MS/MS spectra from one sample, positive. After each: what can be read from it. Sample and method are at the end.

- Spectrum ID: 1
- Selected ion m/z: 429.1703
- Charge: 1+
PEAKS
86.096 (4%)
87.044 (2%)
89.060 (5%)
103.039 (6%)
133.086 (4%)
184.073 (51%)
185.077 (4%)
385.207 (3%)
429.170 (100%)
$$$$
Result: By mass alone: 133.086 C6H13O3+, 103.039 C4H7O3+, 89.060 C4H9O2+, 86.096 C5H12N+. Eluted at 165 s.

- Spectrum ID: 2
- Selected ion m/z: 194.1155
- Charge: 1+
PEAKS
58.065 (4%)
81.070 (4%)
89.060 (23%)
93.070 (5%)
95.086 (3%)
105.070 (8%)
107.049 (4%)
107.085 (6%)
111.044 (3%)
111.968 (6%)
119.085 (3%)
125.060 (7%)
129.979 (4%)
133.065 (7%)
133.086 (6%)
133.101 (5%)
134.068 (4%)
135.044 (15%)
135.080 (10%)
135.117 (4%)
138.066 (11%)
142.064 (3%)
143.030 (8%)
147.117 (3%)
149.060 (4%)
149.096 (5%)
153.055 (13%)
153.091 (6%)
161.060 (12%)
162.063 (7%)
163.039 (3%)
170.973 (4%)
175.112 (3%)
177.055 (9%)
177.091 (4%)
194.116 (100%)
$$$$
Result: Ion formula probably C9H17NNaO2+. This ion alone may not settle the call. Eluted at 166 s.

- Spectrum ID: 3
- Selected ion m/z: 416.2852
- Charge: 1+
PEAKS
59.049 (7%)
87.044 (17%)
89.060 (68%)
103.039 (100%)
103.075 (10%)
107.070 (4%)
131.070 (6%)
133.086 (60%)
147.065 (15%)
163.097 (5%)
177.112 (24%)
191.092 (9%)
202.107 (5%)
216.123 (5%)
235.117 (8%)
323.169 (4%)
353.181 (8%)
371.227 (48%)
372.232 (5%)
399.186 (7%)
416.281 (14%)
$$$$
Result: C18H42NO9+; most likely C18H38O9 as [M+NH4]+. No structure assigned. Likely class: Organooxygen compounds. Estimated probability 0.76. Eluted at 165 s.
Peak formulas, by exact mass: 416.281 C18H42NO9+ (precursor); 371.227 C16H35O9+ loss of C2H7N; 216.123 C10H18NO4+; 202.107 C9H16NO4+; 191.092 C8H15O5+; 177.112 C8H17O4+; 163.097 C7H15O4+; 147.065 C6H11O4+; 133.086 C6H13O3+; 131.070 C6H11O3+; 107.070 C4H11O3+; 103.075 C5H11O2+; 103.039 C4H7O3+; 89.060 C4H9O2+; 87.044 C4H7O2+; 59.049 C3H7O+

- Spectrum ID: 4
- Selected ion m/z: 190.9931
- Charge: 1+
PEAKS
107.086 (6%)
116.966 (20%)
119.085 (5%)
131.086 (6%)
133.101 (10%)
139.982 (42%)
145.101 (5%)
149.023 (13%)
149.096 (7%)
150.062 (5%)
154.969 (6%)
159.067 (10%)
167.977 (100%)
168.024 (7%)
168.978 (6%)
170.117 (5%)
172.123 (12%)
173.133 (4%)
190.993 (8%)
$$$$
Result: Reads as inorganic or metal-containing ion. Estimated probability 0.80. Eluted at 164 s.

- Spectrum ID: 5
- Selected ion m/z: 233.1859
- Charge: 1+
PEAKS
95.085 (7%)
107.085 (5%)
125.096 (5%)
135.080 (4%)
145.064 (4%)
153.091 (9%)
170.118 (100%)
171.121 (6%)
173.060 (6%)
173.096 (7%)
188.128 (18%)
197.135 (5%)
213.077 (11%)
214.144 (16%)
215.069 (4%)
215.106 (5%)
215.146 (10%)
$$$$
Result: Ion formula probably C11H25N2O3+. Estimated probability 0.80. Eluted at 161 s.
Peak formulas, by exact mass: 188.128 C9H18NO3+ loss of C2H7N; 170.118 C9H16NO2+ loss of C2H9NO; 125.096 C8H13O+; 107.085 C8H11+; 95.085 C7H11+

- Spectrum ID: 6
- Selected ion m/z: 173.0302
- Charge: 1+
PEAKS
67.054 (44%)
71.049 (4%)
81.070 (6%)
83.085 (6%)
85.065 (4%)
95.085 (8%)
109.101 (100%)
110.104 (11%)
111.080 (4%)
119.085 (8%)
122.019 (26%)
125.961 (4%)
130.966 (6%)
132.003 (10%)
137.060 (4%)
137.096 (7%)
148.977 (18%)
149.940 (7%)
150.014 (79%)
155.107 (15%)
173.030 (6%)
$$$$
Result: Unknown. Eluted at 161 s.

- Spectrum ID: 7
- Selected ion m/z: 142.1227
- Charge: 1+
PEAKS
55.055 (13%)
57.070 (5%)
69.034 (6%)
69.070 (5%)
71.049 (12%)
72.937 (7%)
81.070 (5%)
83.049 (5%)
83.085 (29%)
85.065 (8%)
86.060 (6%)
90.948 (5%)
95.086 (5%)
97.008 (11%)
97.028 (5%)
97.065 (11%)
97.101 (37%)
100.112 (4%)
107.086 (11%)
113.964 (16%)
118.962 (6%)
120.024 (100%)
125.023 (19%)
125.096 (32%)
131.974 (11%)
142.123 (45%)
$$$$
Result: The ion is C8H16NO+. Eluted at 160 s.

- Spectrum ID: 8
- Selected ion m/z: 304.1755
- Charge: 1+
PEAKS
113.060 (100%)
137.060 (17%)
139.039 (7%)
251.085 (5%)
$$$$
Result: Tentatively C=C(C)C(=O)OCCOCCOCCOC(=O)C(=C)C (C14H22O6, [M+NH4]+). Estimated probability 0.65. Eluted at 163 s.
Candidates for C14H22O6 [M+NH4]+, with the chance of each: C=C(C)C(=O)OCCOCCOCCOC(=O)C(=C)C, p=0.65; 9,10-dihydro-(6R,11R,12R,14R)-colletodiol, CC1CC(O)C(O)CCC(=O)OC(C)CC=CC(=O)O1, p=0.03; 8-[2-(2-methylprop-2-enoyloxy)ethoxy]-8-oxooctanoic acid, C=C(C)C(=O)OCCOC(=O)CCCCCCC(=O)O, p=0.03; other, p=0.29
Peak formulas, by exact mass: 139.039 C7H7O3+; 137.060 C8H9O2+; 113.060 C6H9O2+

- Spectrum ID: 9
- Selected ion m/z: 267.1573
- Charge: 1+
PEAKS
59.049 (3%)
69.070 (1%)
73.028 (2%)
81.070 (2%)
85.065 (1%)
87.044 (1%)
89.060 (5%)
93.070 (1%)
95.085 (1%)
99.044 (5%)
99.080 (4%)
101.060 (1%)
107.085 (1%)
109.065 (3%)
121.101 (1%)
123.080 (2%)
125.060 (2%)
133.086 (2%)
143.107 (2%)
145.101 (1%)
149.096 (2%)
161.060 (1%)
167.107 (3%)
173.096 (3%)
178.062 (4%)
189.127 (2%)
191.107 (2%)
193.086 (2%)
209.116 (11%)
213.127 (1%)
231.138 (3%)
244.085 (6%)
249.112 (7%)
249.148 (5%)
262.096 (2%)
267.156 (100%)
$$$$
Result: Mass differences fit H2O to 249.148. By mass alone: 167.107 C10H15O2+, 149.096 C10H13O+, 145.101 C11H13+, 143.107 C8H15O2+, 133.086 C6H13O3+, 125.060 C7H9O2+, 123.080 C8H11O+, 121.101 C9H13+, 109.065 C7H9O+, 107.085 C8H11+, 101.060 C5H9O2+, 99.080 C6H11O+, 99.044 C5H7O2+, 95.085 C7H11+, 93.070 C7H9+, 89.060 C4H9O2+, 87.044 C4H7O2+, 85.065 C5H9O+, 81.070 C6H9+, 73.028 C3H5O2+, 69.070 C5H9+, 59.049 C3H7O+. Eluted at 160 s.

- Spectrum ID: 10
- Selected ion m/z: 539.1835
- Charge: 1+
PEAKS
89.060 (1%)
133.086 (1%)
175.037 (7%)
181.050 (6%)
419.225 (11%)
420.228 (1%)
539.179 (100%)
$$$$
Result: By mass alone: 133.086 C6H13O3+, 89.060 C4H9O2+. Ranked ion formulas (unconfirmed): C25H37ClNaO7S+ 0.22. Eluted at 159 s.

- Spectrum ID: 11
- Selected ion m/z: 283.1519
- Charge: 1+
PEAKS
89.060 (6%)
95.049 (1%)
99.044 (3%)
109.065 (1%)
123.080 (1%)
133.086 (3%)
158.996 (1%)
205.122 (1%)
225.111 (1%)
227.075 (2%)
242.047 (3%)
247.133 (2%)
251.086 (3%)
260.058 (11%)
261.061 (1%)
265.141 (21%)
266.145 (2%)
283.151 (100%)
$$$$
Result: Ion formula probably C13H24NaO5+. This scan alone may not settle the call. Estimated probability 0.57. Eluted at 161 s.
Peak formulas, by exact mass: 283.151 C13H24NaO5+ (precursor); 265.141 C13H22NaO4+ loss of H2O; 205.122 C13H17O2+ loss of H7NaO3; 133.086 C6H13O3+; 123.080 C8H11O+; 109.065 C7H9O+; 99.044 C5H7O2+; 95.049 C6H7O+; 89.060 C4H9O2+

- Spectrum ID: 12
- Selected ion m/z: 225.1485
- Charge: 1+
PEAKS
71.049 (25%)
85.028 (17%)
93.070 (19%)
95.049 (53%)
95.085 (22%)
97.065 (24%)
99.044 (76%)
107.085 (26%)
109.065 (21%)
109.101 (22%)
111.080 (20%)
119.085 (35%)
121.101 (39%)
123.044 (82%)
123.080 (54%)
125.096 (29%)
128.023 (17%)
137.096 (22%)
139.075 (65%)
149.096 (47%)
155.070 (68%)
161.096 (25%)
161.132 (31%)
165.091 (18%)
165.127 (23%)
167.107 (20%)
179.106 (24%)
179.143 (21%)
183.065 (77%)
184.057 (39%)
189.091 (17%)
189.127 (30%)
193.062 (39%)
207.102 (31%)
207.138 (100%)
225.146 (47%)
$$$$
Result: C13H21O3+; most likely C13H20O3 as [M+H]+. No structure assigned. Estimated probability 0.84. Eluted at 166 s.
Peak formulas, by exact mass: 225.146 C13H21O3+ (precursor); 207.138 C13H19O2+ loss of H2O; 189.127 C13H17O+ loss of 2 H2O; 179.143 C12H19O+ loss of CH2O2; 179.106 C11H15O2+ loss of C2H6O; 167.107 C10H15O2+ loss of C3H6O; 165.127 C11H17O+ loss of C2H4O2; 165.091 C10H13O2+ loss of C3H8O; 161.132 C12H17+ loss of CH2O2 + H2O; 161.096 C11H13O+ loss of C2H8O2; 155.070 C8H11O3+ loss of C5H10; 149.096 C10H13O+ loss of C3H8O2; 139.075 C8H11O2+ loss of C5H10O; 137.096 C9H13O+ loss of C4H8O2; 125.096 C8H13O+; 123.080 C8H11O+; 123.044 C7H7O2+; 121.101 C9H13+; 119.085 C9H11+; 111.080 C7H11O+; 109.101 C8H13+; 109.065 C7H9O+; 107.085 C8H11+; 99.044 C5H7O2+; 97.065 C6H9O+; 95.085 C7H11+; 95.049 C6H7O+; 93.070 C7H9+; 85.028 C4H5O2+; 71.049 C4H7O+

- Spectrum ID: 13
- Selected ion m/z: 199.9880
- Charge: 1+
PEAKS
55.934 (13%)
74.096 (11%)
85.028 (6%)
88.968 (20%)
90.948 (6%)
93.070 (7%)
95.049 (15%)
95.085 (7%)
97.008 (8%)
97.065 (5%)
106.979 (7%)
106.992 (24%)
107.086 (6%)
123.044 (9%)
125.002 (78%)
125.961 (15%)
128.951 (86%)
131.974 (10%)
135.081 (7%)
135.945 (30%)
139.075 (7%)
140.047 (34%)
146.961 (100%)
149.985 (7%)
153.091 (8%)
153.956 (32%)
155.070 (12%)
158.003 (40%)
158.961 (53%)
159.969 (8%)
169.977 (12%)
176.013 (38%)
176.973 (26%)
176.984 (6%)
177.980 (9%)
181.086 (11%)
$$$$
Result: Likely iron adduct ion: FeC5H8N2O3+. Estimated probability 0.95. Eluted at 161 s.

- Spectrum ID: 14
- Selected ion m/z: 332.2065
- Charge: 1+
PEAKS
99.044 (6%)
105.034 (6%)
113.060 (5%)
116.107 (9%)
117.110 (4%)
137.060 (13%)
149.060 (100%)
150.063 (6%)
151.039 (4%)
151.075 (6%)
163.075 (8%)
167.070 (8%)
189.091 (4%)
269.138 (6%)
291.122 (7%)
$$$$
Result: Ion formula probably C16H30NO6+. This scan alone may not settle the call. Estimated probability 0.80. Eluted at 161 s.
Peak formulas, by exact mass: 269.138 C14H21O5+ loss of C2H9NO; 167.070 C9H11O3+; 163.075 C10H11O2+; 151.075 C9H11O2+; 151.039 C8H7O3+; 149.060 C9H9O2+; 137.060 C8H9O2+; 113.060 C6H9O2+; 105.034 C7H5O+; 99.044 C5H7O2+

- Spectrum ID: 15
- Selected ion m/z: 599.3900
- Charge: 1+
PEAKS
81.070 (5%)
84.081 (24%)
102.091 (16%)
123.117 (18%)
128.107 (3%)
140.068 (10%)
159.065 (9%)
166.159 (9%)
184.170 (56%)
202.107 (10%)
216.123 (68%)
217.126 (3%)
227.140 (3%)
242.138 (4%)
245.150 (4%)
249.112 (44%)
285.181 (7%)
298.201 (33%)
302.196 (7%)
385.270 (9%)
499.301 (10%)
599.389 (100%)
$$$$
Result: Ion formula probably C31H55N2O9+. Estimated probability 0.59. Eluted at 165 s.
Peak formulas, by exact mass: 599.389 C31H55N2O9+ (precursor); 499.301 C25H43N2O8+; 385.270 C20H37N2O5+; 302.196 C15H28NO5+; 298.201 C16H28NO4+; 285.181 C14H25N2O4+; 249.112 C14H17O4+; 245.150 C11H21N2O4+; 242.138 C12H20NO4+; 227.140 C11H19N2O3+; 216.123 C10H18NO4+; 202.107 C9H16NO4+; 184.170 C11H22NO+; 166.159 C11H20N+; 159.065 C7H11O4+; 128.107 C7H14NO+; 123.117 C9H15+; 102.091 C5H12NO+; 84.081 C5H10N+; 81.070 C6H9+

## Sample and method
Source given for the study: built environment
Mass spectrometer: Q Exactive
Study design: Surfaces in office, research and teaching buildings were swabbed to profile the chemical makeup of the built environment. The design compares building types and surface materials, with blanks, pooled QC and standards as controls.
Material: metal surface swab
Setting: research building
Extract: 50% ethanol
Method: C18 positive ESI Q Exactive Plus
Surface location: garbage_can
Data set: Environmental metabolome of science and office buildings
